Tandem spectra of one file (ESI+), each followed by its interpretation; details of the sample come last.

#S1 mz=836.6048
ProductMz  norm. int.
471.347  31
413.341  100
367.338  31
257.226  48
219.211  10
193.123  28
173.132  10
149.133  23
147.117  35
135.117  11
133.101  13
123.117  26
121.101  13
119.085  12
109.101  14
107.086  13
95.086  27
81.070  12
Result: Low-mass fragments fit 173.132 C13H17+, 149.133 C11H17+, 135.117 C10H15+, 123.117 C9H15+, 119.085 C9H11+, 109.101 C8H13+, 107.086 C8H11+, 95.086 C7H11+, 81.070 C6H9+. Elutes at 376 s.

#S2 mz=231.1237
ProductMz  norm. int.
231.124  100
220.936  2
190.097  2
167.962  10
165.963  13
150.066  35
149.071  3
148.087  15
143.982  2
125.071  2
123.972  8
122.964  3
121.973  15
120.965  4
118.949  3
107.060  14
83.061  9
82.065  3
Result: Likely formula C12H14N4O ([M+H]+, ion C12H15N4O+). A better scan would help confirm this. Elutes at 379 s.
Assigned peaks: 82.065 C5H8N+ | 83.061 C4H7N2+ | 107.060 C6H7N2+ | 125.071 C6H9N2O+ | 148.087 C8H10N3+ (C4H5NO lost) | 149.071 C8H9N2O+ (C4H6N2 lost) | 150.066 C7H8N3O+ (C5H7N lost) | 190.097 C10H12N3O+ (C2H3N lost) | 231.124 C12H15N4O+ precursor

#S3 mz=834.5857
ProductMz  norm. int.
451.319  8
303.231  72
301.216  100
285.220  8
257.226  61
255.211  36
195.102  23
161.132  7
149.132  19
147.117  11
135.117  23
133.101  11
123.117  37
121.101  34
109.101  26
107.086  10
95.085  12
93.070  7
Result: Low-mass fragments fit 161.132 C12H17+, 149.132 C11H17+, 135.117 C10H15+, 123.117 C9H15+, 109.101 C8H13+, 107.086 C8H11+, 95.085 C7H11+, 93.070 C7H9+. Elutes at 381 s.

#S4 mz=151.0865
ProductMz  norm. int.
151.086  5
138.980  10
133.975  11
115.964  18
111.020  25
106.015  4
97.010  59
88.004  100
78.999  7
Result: Ion formula probably C8H11N2O+. Some main peaks are unassigned, so the spectrum may be mixed. Elutes at 382 s.

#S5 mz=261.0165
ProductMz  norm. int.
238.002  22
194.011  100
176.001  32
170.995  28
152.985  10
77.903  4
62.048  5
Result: Ranked ion formulas (unconfirmed): C8H9N2O6S+ (score 0.26, explains 73%). Elutes at 383 s.

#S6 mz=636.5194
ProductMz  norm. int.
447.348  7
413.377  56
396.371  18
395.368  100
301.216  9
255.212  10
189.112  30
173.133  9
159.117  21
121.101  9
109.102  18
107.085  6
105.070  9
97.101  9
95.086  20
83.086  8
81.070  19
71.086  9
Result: Ion formula probably C38H70NO6+. Elutes at 383 s.
Assigned peaks: 71.086 C5H11+ | 81.070 C6H9+ | 83.086 C6H11+ | 95.086 C7H11+ | 97.101 C7H13+ | 105.070 C8H9+ | 107.085 C8H11+ | 109.102 C8H13+ | 173.133 C13H17+ | 189.112 C9H17O4+ | 255.212 C19H27+ | 301.216 C20H29O2+ | 413.377 C29H49O+ | 447.348 C28H47O4+

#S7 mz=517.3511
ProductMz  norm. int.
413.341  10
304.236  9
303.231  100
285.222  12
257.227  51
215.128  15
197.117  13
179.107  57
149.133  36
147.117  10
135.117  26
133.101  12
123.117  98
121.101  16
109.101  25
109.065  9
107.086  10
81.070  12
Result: Ion formula probably C31H49O6+. Elutes at 384 s.
Assigned peaks: 81.070 C6H9+ | 107.086 C8H11+ | 109.065 C7H9O+ | 109.101 C8H13+ | 123.117 C9H15+ | 135.117 C10H15+ | 149.133 C11H17+ | 179.107 C11H15O2+ | 197.117 C11H17O3+ | 215.128 C11H19O4+ | 257.227 C19H29+ | 285.222 C20H29O+ | 303.231 C20H31O2+ | 413.341 C28H45O2+

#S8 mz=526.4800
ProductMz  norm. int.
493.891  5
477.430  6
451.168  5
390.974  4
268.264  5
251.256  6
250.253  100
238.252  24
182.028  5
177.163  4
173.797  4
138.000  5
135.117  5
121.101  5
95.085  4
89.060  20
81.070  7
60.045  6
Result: Ranked ion formulas (unconfirmed): C32H64NO4+ (score 0.41, explains 71%). Low-mass fragments fit 135.117 C10H15+, 89.060 C4H9O2+, 81.070 C6H9+, 60.045 C2H6NO+. Possible markers: 89.060 (polyethylene glycol unit). Elutes at 386 s.

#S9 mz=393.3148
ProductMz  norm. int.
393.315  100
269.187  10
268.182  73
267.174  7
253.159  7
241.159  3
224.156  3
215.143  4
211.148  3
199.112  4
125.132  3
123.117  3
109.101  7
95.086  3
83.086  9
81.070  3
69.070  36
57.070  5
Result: [M+H]+ of C28H40O; best candidate, uncertain: Ergosta-4,6,8(14),22-tetraen-3-one, CC(C)C(C)C=CC(C)C1CCC2=C3C=CC4=CC(=O)CCC4(C)C3CCC21C. Elutes at 390 s.
Chance of each structure for C28H40O [M+H]+: Ergosta-4,6,8(14),22-tetraen-3-one, CC(C)C(C)C=CC(C)C1CCC2=C3C=CC4=CC(=O)CCC4(C)C3CCC21C 68% | other 32%
Assigned peaks: 57.070 C4H9+ | 69.070 C5H9+ | 83.086 C6H11+ | 95.086 C7H11+ | 109.101 C8H13+ | 199.112 C14H15O+ | 211.148 C16H19+ | 215.143 C15H19O+ | 253.159 C18H21O+ | 267.174 C19H23O+ | 268.182 C19H24O+• | 393.315 C28H41O+ precursor

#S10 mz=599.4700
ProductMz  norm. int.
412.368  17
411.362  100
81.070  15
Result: Likely formula C38H62O5 ([M+H]+, ion C38H63O5+). Class: Steroids and steroid derivatives. Elutes at 396 s.
Chance of each structure for C38H62O5 [M+H]+: CCC(CCC(C)C1CCC2C3C(=O)C=C4CC(OC(=O)CCCCCCCC(=O)O)CCC4(C)C3CCC12C)C(C)C (in silico) 13% | CCCCCCCCCCCCC=CC12C(=O)OC3(C)OC4(C)OC(=O)C(=CC1CCCCCCCCCCCC)C4C32 6% | other 81%
Assigned peaks: 81.070 C6H9+ | 411.362 C29H47O+

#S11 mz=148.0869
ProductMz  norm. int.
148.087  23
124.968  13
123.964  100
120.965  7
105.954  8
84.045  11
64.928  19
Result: Ion formula probably C8H10N3+. Possibly formed in the source. Some main peaks are unassigned, so the spectrum may be mixed. Elutes at 408 s.

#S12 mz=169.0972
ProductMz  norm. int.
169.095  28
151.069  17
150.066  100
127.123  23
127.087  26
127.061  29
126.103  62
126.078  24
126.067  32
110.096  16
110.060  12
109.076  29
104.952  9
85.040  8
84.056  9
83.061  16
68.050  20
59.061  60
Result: Ion formula probably C8H13N2O2+. Elutes at 434 s.

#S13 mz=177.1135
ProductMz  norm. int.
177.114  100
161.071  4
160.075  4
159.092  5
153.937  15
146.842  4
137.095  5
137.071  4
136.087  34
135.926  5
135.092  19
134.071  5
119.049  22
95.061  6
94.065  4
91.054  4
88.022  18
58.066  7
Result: Ion formula probably C9H13N4+. A better scan would help confirm this. Elutes at 435 s.

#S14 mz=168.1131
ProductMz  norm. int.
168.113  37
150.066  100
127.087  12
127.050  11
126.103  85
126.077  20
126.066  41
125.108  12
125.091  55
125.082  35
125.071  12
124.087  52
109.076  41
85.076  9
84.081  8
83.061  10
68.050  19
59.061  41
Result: Ion formula probably C8H14N3O+. Elutes at 445 s.
Assigned peaks: 59.061 C2H7N2+ | 68.050 C4H6N+ | 83.061 C4H7N2+ (C4H7NO lost) | 84.081 C5H10N+ (C3H4N2O lost) | 85.076 C4H9N2+ (C4H5NO lost) | 109.076 C6H9N2+ (C2H5NO lost) | 124.087 C6H10N3+ (C2H4O lost) | 125.071 C6H9N2O+ (C2H5N lost) | 125.108 C7H13N2+ (HNCO lost) | 126.066 C5H8N3O+ (C3H6 lost) | 126.103 C6H12N3+ (C2H2O lost) | 127.087 C6H11N2O+ (C2H3N lost) | 168.113 C8H14N3O+ precursor

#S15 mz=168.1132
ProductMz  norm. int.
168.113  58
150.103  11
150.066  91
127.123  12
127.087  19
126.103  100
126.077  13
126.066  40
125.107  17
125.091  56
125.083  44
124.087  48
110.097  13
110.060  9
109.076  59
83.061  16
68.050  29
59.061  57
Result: Ion formula probably C8H14N3O+. Elutes at 468 s.
Assigned peaks: 59.061 C2H7N2+ | 68.050 C4H6N+ | 83.061 C4H7N2+ (C4H7NO lost) | 109.076 C6H9N2+ (C2H5NO lost) | 110.060 C6H8NO+ (C2H6N2 lost) | 110.097 C7H12N+ (CH2N2O lost) | 124.087 C6H10N3+ (C2H4O lost) | 125.107 C7H13N2+ (HNCO lost) | 126.066 C5H8N3O+ (C3H6 lost) | 126.103 C6H12N3+ (C2H2O lost) | 127.087 C6H11N2O+ (C2H3N lost) | 150.103 C8H12N3+ (H2O lost) | 168.113 C8H14N3O+ precursor

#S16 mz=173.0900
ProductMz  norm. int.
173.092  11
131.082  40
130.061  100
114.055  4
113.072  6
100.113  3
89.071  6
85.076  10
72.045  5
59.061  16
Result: Likely formula C7H12N2O3 ([M+H]+, ion C7H13N2O3+). Elutes at 481 s.

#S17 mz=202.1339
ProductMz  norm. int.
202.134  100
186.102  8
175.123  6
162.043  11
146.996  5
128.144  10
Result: Composition C12H16N3+; not identified further. A better scan would help confirm this. Elutes at 482 s.

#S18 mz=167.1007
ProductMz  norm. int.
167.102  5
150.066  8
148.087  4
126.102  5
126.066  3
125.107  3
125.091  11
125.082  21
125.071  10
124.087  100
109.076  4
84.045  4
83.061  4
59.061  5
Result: Likely formula C8H11N3O ([M+H]+, ion C8H12N3O+). What was isolated is the M+1 isotope of that ion. Elutes at 487 s.

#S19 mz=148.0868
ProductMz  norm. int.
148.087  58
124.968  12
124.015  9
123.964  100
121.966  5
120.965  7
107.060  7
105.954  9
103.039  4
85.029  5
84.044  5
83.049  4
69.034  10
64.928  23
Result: Ion formula probably C8H10N3+. Possibly formed in the source. Some main peaks are unassigned, so the spectrum may be mixed. Elutes at 495 s.

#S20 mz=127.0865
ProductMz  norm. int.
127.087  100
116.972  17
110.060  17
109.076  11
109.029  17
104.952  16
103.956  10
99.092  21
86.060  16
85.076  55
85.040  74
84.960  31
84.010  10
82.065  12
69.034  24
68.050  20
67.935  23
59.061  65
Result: Likely formula C6H10N2O ([M+H]+, ion C6H11N2O+). Elutes at 495 s.
Chance of each structure for C6H10N2O [M+H]+: 2,4-dimethyl-4,5-dihydro-1H-pyrimidin-6-one, CC1=NC(C)CC(=O)N1 45% | 2-methyl-1,4,5,6-tetrahydro-1,3-diazepin-7-one, CC1=NCCCC(=O)N1 6% | other 49%
Assigned peaks: 59.061 C2H7N2+ (C4H4O lost) | 68.050 C4H6N+ (C2H5NO lost) | 69.034 C4H5O+ (C2H6N2 lost) | 82.065 C5H8N+ (CH3NO lost) | 85.040 C3H5N2O+ (C3H6 lost) | 85.076 C4H9N2+ (C2H2O lost) | 86.060 C4H8NO+ (C2H3N lost) | 99.092 C5H11N2+ (CO lost) | 109.076 C6H9N2+ (H2O lost) | 110.060 C6H8NO+ (NH3 lost) | 127.087 C6H11N2O+ precursor

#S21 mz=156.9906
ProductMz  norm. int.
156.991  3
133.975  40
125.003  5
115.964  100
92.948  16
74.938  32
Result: Likely inorganic or metal-containing ion. Elutes at 496 s.

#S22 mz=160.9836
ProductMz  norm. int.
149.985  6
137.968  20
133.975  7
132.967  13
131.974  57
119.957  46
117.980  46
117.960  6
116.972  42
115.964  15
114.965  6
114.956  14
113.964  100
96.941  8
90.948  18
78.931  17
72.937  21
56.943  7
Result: Likely inorganic or metal-containing ion. Elutes at 497 s.

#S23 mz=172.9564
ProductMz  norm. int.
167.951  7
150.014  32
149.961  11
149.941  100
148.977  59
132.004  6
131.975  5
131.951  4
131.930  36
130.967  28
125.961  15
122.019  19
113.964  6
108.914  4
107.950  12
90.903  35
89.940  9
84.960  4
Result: Likely inorganic or metal-containing ion. Elutes at 510 s.

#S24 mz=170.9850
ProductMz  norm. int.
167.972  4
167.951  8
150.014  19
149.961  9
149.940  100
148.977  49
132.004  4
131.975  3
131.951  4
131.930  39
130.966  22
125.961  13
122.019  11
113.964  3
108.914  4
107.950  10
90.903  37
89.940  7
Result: Likely inorganic or metal-containing ion. Elutes at 522 s.

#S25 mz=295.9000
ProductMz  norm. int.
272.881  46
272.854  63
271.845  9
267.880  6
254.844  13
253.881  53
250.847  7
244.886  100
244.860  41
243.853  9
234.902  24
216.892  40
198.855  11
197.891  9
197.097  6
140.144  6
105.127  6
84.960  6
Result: Likely inorganic or metal-containing ion. Elutes at 529 s.

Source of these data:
Source given for the study: environmental samples
Instrument: Q Exactive
Study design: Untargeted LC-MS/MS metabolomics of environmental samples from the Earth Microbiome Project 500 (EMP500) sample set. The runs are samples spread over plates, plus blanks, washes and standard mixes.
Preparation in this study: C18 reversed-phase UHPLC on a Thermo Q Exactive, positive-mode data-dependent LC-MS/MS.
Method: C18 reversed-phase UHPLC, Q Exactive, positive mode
Project: EMP 500 Metabolomics
